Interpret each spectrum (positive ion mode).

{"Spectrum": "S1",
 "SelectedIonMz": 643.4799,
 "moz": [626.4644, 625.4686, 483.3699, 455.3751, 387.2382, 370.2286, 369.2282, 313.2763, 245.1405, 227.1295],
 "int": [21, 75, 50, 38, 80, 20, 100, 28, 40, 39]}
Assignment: Tentative composition C36H67O9+. Observed at 8.1 min.
Peaks:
  m/z 369.2282 C20H33O6+
  m/z 387.2382 C20H35O7+
  m/z 455.3751 C27H51O5+
  m/z 483.3699 C28H51O6+
  m/z 625.4686 C36H65O8+ (loss of H2O)

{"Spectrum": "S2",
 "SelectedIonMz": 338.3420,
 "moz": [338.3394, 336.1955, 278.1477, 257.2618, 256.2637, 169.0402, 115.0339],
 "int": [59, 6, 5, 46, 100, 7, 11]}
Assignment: [M+H]+ of C22H43NO; a weak lead is N-cyclohexylhexadecanamide, CCCCCCCCCCCCCCCC(=O)NC1CCCCC1 or something close to it. A better scan would help confirm this. Observed at 8.1 min.
Chance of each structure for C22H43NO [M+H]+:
  N-cyclohexylhexadecanamide, CCCCCCCCCCCCCCCC(=O)NC1CCCCC1 67%
  other 33%
Peaks:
  m/z 256.2637 C16H34NO+ (loss of C6H10)
  m/z 338.3394 C22H44NO+ precursor

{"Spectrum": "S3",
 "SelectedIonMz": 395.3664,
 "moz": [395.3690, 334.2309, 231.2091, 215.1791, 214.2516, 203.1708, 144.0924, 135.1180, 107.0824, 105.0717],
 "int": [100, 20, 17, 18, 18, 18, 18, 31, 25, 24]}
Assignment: Tentative composition C29H47+. A better scan would help confirm this. Much of the strong signal is not assigned to this ion. Observed at 8.3 min.

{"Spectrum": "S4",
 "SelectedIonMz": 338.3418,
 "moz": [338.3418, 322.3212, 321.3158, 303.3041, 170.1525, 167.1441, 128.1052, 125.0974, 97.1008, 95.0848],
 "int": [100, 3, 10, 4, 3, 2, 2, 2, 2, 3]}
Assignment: Tentatively the lipid FA 22:1 amide (C22H43NO, [M+H]+). Observed at 8.3 min.
Peaks:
  m/z 95.0848 C7H11+
  m/z 97.1008 C7H13+
  m/z 167.1441 C11H19O+
  m/z 170.1525 C10H20NO+
  m/z 303.3041 C22H39+ (loss of H2O + NH3)
  m/z 321.3158 C22H41O+ (loss of NH3)
  m/z 338.3418 C22H44NO+ precursor

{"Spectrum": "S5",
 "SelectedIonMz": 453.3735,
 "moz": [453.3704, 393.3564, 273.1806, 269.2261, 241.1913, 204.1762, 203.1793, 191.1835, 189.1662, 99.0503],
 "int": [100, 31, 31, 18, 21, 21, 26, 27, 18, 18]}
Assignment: Tentative composition C31H49O2+. Much of the strong signal is not assigned to this ion. Observed at 8.8 min.

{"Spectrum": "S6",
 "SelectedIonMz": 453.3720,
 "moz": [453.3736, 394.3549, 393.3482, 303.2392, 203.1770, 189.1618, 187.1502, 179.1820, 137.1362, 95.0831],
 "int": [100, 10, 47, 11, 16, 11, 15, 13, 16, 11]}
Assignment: Ion formula C31H49O2+; adduct and structure open. Observed at 8.8 min.

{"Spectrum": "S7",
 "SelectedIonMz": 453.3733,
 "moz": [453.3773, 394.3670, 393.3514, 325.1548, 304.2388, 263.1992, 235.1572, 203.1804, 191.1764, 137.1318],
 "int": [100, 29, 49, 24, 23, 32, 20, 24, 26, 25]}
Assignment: Mass differences fit C2H4O2 to 393.3514. No confident formula. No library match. Observed at 8.8 min.

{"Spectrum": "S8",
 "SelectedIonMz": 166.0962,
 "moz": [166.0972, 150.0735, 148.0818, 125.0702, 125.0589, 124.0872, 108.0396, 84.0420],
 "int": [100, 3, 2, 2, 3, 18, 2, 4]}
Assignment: Likely formula C8H11N3O ([M+H]+, ion C8H12N3O+). Observed at 8.9 min.
Peaks:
  m/z 124.0872 C6H10N3+ (loss of C2H2O)
  m/z 125.0589 C5H7N3O+•
  m/z 125.0702 C6H9N2O+ (loss of C2H3N)
  m/z 166.0972 C8H12N3O+ precursor

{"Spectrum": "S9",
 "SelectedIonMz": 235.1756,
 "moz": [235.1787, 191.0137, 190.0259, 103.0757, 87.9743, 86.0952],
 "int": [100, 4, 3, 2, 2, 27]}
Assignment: Small ions: 86.0952 C5H12N+. Often a marker: 86.0952 (leucine or isoleucine immonium); isomers are possible. Formula candidates: C9H23N4O3+, score 0.09. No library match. Observed at 9.4 min.

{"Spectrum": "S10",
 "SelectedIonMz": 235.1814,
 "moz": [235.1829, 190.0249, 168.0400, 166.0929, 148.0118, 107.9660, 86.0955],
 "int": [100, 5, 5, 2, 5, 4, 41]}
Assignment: Small ions: 86.0955 C5H12N+. Often a marker: 86.0955 (leucine or isoleucine immonium); isomers are possible. Formula candidates: C14H23N2O+, score 0.21. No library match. Observed at 9.7 min.

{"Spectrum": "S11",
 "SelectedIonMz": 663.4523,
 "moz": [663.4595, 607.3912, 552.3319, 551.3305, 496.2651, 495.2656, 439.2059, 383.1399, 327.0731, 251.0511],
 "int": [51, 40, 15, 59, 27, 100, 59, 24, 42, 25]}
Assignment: Mass differences fit C4H8 to 607.3912. No confident formula. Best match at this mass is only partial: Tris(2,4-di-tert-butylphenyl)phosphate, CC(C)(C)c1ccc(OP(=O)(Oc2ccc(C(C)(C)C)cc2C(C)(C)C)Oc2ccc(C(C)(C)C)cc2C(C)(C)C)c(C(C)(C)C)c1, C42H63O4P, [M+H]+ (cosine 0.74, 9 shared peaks). Observed at 9.8 min.

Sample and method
Source: Homo sapiens
Acquired on: maXis
Preparation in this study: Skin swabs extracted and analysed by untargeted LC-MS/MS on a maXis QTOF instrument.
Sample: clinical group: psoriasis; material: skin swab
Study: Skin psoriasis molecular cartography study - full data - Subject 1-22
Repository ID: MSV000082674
